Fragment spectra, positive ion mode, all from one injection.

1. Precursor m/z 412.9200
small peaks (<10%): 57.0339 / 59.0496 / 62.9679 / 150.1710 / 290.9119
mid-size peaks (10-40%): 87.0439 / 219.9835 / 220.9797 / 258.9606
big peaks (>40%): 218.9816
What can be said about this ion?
Reads as inorganic or metal-containing ion. tR 2.5 min.

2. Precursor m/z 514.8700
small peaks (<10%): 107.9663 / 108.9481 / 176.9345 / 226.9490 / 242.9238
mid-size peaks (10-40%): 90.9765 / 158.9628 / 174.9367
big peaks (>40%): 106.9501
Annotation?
Reads as inorganic or metal-containing ion. tR 2.7 min.

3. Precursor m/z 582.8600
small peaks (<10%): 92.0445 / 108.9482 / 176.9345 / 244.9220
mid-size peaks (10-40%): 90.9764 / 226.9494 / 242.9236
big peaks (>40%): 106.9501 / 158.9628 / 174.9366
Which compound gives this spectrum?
Reads as inorganic or metal-containing ion. tR 2.6 min.

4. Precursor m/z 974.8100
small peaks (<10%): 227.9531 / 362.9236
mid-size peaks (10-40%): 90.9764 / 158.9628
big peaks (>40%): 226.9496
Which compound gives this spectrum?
Reads as salt cluster ion (C14H10O24F6Na13+). tR 2.6 min.

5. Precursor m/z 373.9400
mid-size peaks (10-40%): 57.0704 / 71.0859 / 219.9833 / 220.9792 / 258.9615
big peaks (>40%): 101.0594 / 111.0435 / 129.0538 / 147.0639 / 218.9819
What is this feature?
Low-mass fragments fit 129.0538 C6H9O3+, 111.0435 C6H7O2+, 101.0594 C5H9O2+. tR 2.5 min.

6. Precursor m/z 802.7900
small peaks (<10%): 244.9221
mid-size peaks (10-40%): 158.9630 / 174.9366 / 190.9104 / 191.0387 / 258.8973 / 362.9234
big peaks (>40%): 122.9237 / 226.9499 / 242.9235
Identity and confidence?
Reads as salt cluster ion (C11H7O18F6Na8K2+). tR 2.7 min.

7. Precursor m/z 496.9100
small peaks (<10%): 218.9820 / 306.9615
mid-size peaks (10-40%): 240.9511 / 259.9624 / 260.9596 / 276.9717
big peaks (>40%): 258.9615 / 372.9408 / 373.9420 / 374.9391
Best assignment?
Reads as inorganic or metal-containing ion. tR 2.5 min.

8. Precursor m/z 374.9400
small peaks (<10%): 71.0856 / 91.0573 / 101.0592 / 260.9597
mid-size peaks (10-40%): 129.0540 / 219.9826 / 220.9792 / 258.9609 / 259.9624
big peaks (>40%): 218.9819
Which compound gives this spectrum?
Reads as inorganic or metal-containing ion. tR 2.4 min.

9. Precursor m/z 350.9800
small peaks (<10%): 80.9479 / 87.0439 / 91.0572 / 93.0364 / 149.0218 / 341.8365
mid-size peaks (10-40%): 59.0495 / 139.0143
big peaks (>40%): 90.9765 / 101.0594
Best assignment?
Low-mass fragments fit 101.0594 C5H9O2+, 87.0439 C4H7O2+, 59.0495 C3H7O+. tR 2.6 min.

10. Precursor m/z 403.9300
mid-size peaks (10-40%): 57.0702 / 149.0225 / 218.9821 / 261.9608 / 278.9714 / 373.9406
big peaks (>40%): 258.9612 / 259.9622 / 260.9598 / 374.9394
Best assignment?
Reads as inorganic or metal-containing ion. tR 2.5 min.

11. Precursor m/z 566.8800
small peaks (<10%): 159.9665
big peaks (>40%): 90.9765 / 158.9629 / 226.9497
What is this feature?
Reads as inorganic or metal-containing ion. tR 2.6 min.

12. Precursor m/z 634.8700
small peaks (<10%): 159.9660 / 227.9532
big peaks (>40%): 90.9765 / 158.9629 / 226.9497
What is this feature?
Reads as inorganic or metal-containing ion. tR 2.6 min.

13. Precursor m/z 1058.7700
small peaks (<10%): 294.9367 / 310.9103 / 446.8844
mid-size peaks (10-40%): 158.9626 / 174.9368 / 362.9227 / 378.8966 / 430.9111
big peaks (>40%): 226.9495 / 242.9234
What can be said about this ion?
Reads as salt cluster ion (C15H11O26F6Na13K+). tR 2.7 min.

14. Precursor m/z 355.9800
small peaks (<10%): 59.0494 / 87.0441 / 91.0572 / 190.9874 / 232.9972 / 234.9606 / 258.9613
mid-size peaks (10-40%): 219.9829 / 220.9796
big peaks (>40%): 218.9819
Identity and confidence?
Reads as inorganic or metal-containing ion. tR 2.5 min.

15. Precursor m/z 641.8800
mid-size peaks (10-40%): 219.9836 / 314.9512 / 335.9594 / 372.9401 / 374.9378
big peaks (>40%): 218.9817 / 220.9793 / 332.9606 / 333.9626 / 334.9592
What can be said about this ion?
Reads as inorganic or metal-containing ion. tR 2.5 min.

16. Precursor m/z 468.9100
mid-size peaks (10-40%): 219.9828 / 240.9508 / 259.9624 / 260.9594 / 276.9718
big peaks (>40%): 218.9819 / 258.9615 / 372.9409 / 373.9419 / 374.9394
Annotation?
No annotation. tR 2.4 min.

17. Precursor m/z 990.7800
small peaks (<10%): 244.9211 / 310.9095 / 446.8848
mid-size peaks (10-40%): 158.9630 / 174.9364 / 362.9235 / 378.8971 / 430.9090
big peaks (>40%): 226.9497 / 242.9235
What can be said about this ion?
Reads as salt cluster ion (C14H14O28Na14K+). tR 2.6 min.

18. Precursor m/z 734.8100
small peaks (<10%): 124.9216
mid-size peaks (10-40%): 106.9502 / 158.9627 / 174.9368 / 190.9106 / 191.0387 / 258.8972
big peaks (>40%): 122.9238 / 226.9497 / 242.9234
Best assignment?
Reads as salt cluster ion (C10O10F15Na4K2+). tR 2.7 min.

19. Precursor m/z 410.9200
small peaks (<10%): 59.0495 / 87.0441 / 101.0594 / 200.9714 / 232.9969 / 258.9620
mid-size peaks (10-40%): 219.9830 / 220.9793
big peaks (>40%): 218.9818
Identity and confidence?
Reads as inorganic or metal-containing ion. tR 2.4 min.

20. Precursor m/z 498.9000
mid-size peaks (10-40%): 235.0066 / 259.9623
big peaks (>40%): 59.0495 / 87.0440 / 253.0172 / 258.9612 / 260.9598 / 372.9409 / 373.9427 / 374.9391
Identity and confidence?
Reads as inorganic or metal-containing ion. tR 2.5 min.

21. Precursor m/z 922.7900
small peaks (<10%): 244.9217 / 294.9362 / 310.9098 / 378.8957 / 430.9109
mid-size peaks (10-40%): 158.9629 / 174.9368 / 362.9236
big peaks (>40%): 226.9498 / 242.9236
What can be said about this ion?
Reads as salt cluster ion (C13H9O22F6Na11K+). tR 2.6 min.

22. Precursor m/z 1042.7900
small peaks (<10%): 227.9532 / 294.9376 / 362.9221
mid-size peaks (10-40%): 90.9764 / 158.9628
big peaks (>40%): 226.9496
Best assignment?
Reads as salt cluster ion (C15H11O26F6Na14+). tR 2.6 min.

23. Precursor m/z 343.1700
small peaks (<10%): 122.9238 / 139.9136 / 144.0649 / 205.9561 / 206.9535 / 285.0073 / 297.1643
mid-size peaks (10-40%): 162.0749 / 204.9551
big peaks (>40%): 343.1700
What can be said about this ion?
Precursor loses CH2O2 to 297.1643. tR 2.6 min.

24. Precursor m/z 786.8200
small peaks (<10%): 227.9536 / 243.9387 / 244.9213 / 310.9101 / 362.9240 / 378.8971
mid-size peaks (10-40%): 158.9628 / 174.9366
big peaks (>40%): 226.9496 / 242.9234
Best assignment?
Reads as salt cluster ion (C11H7O18F6Na9K+). tR 2.6 min.

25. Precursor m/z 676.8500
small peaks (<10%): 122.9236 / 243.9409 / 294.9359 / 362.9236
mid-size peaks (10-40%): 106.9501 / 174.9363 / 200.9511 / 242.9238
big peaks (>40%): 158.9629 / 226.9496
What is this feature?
Reads as inorganic or metal-containing ion. tR 2.7 min.

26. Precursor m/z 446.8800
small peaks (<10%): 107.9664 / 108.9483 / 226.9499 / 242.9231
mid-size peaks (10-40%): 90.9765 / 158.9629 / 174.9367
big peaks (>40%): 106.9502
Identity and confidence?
Reads as inorganic or metal-containing ion. tR 2.6 min.

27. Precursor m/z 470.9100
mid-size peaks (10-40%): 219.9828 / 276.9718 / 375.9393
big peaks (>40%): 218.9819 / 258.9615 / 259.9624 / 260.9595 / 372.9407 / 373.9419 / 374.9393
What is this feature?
Reads as inorganic or metal-containing ion. tR 2.5 min.

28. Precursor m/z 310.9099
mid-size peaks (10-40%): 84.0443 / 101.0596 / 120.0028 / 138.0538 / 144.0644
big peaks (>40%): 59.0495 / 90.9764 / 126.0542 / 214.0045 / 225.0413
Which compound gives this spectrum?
Low-mass fragments fit 101.0596 C5H9O2+, 84.0443 C4H6NO+, 59.0495 C3H7O+. tR 2.7 min.

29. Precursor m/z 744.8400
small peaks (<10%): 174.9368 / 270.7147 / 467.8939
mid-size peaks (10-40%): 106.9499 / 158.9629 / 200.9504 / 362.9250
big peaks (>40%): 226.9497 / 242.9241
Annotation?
Reads as salt cluster ion (C8H12O22SNa11+). tR 2.7 min.

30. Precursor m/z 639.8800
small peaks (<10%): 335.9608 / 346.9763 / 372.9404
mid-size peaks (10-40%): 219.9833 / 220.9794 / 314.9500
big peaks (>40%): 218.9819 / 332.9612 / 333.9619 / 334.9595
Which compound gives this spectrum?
Reads as inorganic or metal-containing ion. tR 2.5 min.

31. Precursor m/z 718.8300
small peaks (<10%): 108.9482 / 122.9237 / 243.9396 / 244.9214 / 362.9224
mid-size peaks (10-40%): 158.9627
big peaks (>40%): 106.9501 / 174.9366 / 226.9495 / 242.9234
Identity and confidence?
Reads as salt cluster ion (C10H10O20Na10K+). tR 2.6 min.

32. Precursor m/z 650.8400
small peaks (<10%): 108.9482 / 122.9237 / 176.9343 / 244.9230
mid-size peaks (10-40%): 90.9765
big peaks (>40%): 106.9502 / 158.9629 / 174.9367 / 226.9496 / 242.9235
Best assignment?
Reads as inorganic or metal-containing ion. tR 2.6 min.

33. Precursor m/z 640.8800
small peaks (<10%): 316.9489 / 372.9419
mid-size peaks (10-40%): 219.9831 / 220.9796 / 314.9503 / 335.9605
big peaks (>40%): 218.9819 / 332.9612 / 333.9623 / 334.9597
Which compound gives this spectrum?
Reads as inorganic or metal-containing ion. tR 2.4 min.

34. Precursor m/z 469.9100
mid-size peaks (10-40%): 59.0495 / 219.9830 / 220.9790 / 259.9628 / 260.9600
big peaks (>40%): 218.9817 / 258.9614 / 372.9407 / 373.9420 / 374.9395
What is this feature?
Reads as inorganic or metal-containing ion. tR 2.5 min.

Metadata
Organism: Theonella swinhoei
Mass spectrometer: Q Exactive
Sample metadata: strain: yellow chemotype; material: whole sponge extract
Data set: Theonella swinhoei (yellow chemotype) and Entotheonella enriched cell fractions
